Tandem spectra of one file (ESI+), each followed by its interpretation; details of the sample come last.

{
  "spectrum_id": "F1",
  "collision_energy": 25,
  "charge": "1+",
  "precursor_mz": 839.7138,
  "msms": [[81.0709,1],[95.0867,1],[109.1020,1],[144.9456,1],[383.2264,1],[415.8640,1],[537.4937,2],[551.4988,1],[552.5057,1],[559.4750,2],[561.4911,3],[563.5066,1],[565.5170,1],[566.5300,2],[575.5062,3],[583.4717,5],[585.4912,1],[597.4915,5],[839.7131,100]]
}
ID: The ion is C52H96NaO6+. A better scan would help confirm this. Confidence 0.95. RT = 1000 s

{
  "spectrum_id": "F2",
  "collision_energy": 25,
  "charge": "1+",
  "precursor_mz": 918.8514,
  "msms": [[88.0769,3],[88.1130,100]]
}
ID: Best ion formula, uncertain: C58H112NO6+. A better scan would help confirm this. Confidence 0.89. RT = 1007 s

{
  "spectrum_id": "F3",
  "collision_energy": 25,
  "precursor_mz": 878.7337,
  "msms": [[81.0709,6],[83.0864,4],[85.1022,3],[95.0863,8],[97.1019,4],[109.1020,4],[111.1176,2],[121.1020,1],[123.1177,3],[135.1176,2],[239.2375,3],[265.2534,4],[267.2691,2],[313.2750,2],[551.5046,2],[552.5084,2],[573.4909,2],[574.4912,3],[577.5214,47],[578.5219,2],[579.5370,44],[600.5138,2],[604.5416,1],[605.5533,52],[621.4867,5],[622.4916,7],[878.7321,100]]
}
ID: Best ion formula, uncertain: C55H98NaO6+. The spectrum may be mixed. RT = 1004 s

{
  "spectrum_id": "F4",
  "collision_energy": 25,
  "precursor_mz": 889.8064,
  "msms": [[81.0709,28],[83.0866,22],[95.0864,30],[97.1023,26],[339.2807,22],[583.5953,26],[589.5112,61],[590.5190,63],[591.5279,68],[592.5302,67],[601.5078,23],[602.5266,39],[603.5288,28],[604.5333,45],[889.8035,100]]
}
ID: The ion is C56H106NO6+. Likely class: Glycerolipids. What was isolated is the M+1 isotope of that ion. Confidence 0.96. RT = 1001 s

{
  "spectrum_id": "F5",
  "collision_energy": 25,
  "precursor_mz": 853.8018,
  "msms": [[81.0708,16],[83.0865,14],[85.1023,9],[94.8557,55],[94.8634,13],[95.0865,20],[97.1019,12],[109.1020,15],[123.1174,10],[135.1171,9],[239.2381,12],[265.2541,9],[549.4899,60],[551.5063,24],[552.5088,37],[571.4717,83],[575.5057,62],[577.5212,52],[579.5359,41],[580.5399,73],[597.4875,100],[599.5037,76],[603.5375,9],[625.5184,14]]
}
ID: Best ion formula, uncertain: C52H105N2O6+. This ion alone may not settle the call. Confidence 0.88. The spectrum may be mixed. RT = 1006 s

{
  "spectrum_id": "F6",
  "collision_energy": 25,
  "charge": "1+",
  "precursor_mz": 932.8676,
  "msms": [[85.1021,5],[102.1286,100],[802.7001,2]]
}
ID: Best ion formula, uncertain: C59H114NO6+. Likely class: Glycerolipids. Confidence 0.90. RT = 1006 s

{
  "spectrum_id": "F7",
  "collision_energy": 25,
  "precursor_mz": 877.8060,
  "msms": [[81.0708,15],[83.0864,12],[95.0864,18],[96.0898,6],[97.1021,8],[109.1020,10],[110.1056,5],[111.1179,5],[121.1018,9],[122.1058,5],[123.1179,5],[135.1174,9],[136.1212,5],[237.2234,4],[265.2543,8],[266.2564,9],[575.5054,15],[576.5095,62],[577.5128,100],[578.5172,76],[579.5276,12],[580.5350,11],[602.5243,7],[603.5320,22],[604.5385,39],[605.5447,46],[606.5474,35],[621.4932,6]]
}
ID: The ion is C55H106NO6+. What was isolated is the M+1 isotope of that ion. Confidence 0.90. RT = 1006 s

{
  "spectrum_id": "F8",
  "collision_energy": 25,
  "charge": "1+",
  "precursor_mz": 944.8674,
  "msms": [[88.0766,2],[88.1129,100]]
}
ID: Best ion formula, uncertain: C60H114NO6+. Confidence 0.82. RT = 1007 s

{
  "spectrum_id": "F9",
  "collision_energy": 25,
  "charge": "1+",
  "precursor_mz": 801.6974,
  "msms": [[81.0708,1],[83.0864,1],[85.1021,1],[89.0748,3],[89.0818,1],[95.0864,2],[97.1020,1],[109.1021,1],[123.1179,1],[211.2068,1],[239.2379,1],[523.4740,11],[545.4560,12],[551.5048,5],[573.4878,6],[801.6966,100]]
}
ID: Main product ions: 573.4878 C35H66NaO4+, 523.4740 C31H64NaO4+. The ion is C49H94NaO6+. Likely class: Glycerolipids. Confidence 0.98. RT = 1006 s

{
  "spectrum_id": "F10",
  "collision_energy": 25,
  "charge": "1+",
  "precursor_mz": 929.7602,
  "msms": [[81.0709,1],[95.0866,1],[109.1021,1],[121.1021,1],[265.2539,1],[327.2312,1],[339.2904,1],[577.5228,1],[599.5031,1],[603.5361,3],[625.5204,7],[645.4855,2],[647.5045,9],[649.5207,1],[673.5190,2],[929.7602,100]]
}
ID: Best ion formula, uncertain: C59H102NaO6+. RT = 1004 s

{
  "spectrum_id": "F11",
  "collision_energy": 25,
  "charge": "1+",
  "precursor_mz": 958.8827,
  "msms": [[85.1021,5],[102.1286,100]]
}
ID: Best ion formula, uncertain: C61H116NO6+. Confidence 0.83. RT = 1007 s

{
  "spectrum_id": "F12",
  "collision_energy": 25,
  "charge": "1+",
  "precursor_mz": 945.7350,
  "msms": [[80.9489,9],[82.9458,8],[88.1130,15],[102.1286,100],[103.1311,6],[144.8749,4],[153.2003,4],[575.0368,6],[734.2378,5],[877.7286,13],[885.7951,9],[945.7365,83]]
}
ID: Best ion formula, uncertain: C59H102KO6+. This ion alone may not settle the call. Some main peaks are unassigned, so the spectrum may be mixed. RT = 1001 s

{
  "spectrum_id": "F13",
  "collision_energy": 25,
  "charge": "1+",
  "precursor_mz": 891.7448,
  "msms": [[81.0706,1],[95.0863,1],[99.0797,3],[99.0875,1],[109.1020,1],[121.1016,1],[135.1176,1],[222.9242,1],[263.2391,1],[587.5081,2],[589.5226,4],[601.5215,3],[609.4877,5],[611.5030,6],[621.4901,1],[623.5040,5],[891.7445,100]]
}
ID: The ion is C56H100NaO6+. Confidence 0.98. RT = 1000 s

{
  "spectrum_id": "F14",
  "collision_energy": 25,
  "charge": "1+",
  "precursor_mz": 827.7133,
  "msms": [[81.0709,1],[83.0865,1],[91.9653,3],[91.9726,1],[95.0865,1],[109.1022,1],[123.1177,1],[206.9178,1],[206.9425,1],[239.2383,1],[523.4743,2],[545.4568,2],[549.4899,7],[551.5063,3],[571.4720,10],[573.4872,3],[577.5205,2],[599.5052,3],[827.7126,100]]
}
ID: Peaks explained: 599.5052 C37H68NaO4+, 549.4899 C33H66NaO4+. The ion is C51H96NaO6+. Confidence 0.99. RT = 1006 s

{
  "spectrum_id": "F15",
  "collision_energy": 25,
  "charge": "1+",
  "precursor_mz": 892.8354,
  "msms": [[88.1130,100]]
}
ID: Best ion formula, uncertain: C56H110NO6+. A better scan would help confirm this. Confidence 0.84. RT = 1008 s

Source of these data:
Source: Mus musculus
Instrument: Thermo Q Exactive Plus Orbitrap
Run details: material: liver; method: positive mode, reversed phase C18; genotype: wild type; time: 16 weeks; treatment: normal diet; chromatography: Reversed phase; ACQUITY UPLC CSH C18 (100 x 2.1mm,1.7um)
Dataset: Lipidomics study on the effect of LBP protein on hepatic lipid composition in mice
